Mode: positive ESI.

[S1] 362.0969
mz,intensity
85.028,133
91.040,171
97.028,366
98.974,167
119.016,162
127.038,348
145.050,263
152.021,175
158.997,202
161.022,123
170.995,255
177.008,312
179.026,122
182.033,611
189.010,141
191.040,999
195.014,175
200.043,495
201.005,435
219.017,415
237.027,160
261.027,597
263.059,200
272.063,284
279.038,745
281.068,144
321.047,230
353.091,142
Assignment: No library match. No confident formula. Losses from the precursor: C6H10O5 to 200.043, C6H12O6 to 182.033. By mass alone: 97.028 C5H5O2+, 91.040 C3H7O3+, 85.028 C4H5O2+. tR 0.4 min.

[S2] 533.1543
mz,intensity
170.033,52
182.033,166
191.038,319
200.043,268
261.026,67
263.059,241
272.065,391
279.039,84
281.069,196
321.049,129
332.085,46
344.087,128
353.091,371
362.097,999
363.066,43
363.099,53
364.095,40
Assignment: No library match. Formula candidates: C20H29N4O11S+, score 0.16. Losses from the precursor: C6H12O6 to 353.091. tR 0.4 min.

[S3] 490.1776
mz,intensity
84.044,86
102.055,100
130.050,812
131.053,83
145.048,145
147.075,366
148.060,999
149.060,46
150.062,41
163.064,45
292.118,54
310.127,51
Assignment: Reads as magnesium adduct ion (MgC17H30N4O11+). (p = 0.56). tR 0.5 min.

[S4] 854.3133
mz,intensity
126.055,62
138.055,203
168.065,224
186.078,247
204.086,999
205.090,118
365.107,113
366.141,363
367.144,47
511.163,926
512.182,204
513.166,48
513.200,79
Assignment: [M+H]+ of C32H55NO25; probably Glycan LNFP I, CC(=O)NC1C(OC2C(O)C(CO)OC(OC3C(CO)OC(O)C(O)C3O)C2O)OC(CO)C(O)C1OC1OC(CO)C(O)C(O)C1OC1OC(C)C(O)C(O)C1O or a near isomer. Likely class: Organooxygen compounds. A better scan would help confirm this. (p = 0.90). tR 0.5 min.
Structure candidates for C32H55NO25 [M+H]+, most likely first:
  CC(=O)NC1C(OC2C(CO)OC(OC3C(CO)OC(O)C(O)C3O)C(O)C2O)OC(CO)C(OC2OC(CO)C(O)C(O)C2O)C1OC1OC(C)C(O)C(O)C1O, p=0.05
  Glycan LNFP III, CC(=O)NC1C(OC2C(O)C(CO)OC(OC3C(CO)OC(O)C(O)C3O)C2O)OC(CO)C(OC2OC(CO)C(O)C(O)C2O)C1OC1OC(C)C(O)C(O)C1O, p=0.05
  Glycan LNFP I, CC(=O)NC1C(OC2C(O)C(CO)OC(OC3C(CO)OC(O)C(O)C3O)C2O)OC(CO)C(O)C1OC1OC(CO)C(O)C(O)C1OC1OC(C)C(O)C(O)C1O, p=0.04
  Lacto-N-fucopentaose-2, CC(=O)NC1C(OC2C(O)C(CO)OC(OC(C(O)CO)C(O)C(O)C=O)C2O)OC(CO)C(OC2OC(C)C(O)C(O)C2O)C1OC1OC(CO)C(O)C(O)C1O, p=0.04
  CC(=O)NC1C(OC2C(O)C(CO)OC(OC3C(CO)OC(O)C(O)C3O)C2O)OC(CO)C(OC2OC(C)C(O)C(O)C2O)C1OC1OC(CO)C(O)C(O)C1O, p=0.03
  something else, p=0.79
Annotated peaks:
  513.200 C17H37O17+
  512.182 C16H34NO17+
  511.163 C20H31O15+
  366.141 C14H24NO10+
  365.107 C14H21O11+
  204.086 C8H14NO5+
  168.065 C8H10NO3+
  138.055 C7H8NO2+
  126.055 C6H8NO2+

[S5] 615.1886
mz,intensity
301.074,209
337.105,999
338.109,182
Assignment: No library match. No confident formula. tR 2.6 min.

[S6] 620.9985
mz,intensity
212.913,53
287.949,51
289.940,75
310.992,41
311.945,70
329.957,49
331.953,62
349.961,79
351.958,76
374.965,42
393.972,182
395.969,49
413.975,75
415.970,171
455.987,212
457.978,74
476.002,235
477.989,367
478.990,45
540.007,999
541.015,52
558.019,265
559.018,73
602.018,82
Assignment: Reads as inorganic or metal-containing ion. (p = 0.80). tR 3.1 min.

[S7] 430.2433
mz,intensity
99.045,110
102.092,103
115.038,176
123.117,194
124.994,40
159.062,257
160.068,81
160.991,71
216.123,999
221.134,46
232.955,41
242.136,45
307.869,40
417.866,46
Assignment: Best ion formula, uncertain: C21H36NO8+. A better scan would help confirm this. (p = 0.69). tR 3.4 min.
Annotated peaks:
  216.123 C10H18NO4+
  123.117 C9H15+
  115.038 C5H7O3+
  102.092 C5H12NO+
  99.045 C5H7O2+

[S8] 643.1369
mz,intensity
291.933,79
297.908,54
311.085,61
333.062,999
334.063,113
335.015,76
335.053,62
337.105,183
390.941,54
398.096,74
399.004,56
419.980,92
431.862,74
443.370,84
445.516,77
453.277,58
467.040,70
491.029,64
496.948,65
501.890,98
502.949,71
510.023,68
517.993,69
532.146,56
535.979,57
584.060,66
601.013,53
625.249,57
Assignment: Composition C24H28N8NaO8S2+; not identified further. A better scan would help confirm this. (p = 0.94). tR 3.9 min.
Annotated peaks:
  584.060 C21H19N7NaO8S2+ (C3H9N lost)
  510.023 C18H13N7NaO6S2+ (C6H15NO2 lost)
  491.029 C17H16N4NaO8S2+ (C7H12N4 lost)

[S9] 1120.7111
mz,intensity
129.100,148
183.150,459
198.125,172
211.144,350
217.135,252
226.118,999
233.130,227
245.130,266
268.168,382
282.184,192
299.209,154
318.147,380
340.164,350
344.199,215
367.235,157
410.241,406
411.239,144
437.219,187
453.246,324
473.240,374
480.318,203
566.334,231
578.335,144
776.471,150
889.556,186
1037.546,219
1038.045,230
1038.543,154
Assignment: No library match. No confident formula. tR 4.7 min.

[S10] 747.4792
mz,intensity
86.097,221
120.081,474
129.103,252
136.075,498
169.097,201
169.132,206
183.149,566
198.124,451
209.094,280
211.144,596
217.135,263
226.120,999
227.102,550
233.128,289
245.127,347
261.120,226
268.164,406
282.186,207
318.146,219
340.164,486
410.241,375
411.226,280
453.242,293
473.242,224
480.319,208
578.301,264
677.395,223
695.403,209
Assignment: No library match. No confident formula. By mass alone: 120.081 C8H10N+, 86.097 C5H12N+. Often a marker: 120.081 (phenylalanine immonium), 86.097 (leucine or isoleucine immonium); isomers are possible. tR 4.7 min.

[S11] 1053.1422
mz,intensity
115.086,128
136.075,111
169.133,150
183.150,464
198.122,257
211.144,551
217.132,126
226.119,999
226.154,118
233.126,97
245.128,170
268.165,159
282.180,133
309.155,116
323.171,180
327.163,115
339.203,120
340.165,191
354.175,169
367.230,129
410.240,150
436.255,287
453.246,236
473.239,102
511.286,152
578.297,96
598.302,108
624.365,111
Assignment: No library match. No confident formula. By mass alone: 115.086 C5H11N2O+. tR 5.0 min.

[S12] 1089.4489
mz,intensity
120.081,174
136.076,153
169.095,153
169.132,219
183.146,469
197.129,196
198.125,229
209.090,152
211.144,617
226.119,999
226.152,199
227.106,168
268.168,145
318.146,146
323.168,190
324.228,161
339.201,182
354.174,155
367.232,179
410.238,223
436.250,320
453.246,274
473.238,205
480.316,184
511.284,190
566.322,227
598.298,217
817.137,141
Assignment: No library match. No confident formula. By mass alone: 136.076 C8H10NO+, 120.081 C8H10N+. Often a marker: 136.076 (tyrosine immonium), 120.081 (phenylalanine immonium); isomers are possible. tR 5.0 min.

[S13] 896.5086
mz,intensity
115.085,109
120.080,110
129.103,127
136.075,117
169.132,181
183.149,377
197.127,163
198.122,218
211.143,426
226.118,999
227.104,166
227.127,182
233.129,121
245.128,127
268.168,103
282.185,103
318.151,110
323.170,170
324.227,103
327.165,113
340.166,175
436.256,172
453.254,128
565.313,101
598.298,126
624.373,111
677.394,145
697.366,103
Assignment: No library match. No confident formula. By mass alone: 129.103 C6H13N2O+, 120.080 C8H10N+. tR 5.1 min.

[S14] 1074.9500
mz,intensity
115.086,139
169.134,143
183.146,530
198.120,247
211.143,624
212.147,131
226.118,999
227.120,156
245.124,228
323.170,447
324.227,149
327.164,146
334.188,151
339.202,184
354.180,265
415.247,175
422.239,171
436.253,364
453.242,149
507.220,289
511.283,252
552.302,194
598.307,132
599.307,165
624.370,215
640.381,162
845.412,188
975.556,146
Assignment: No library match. No confident formula. By mass alone: 169.134 C9H17N2O+, 115.086 C5H11N2O+. tR 5.1 min.

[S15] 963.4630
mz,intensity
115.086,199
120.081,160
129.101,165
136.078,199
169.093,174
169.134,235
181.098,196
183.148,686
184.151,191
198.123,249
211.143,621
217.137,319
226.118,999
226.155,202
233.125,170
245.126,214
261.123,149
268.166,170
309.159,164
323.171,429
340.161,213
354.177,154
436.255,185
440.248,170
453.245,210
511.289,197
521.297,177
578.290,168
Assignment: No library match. No confident formula. By mass alone: 169.134 C9H17N2O+, 120.081 C8H10N+, 115.086 C5H11N2O+. Often a marker: 120.081 (phenylalanine immonium); isomers are possible. tR 5.2 min.

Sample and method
Organism or sample type: Homo sapiens
Mass spectrometer: maXis
Clinical group: healthy
Method: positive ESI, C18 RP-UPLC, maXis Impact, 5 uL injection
Extract: methanol-water (4:1)
Material: breast milk
Keywords: breast milk, GNPS, SEED CMI
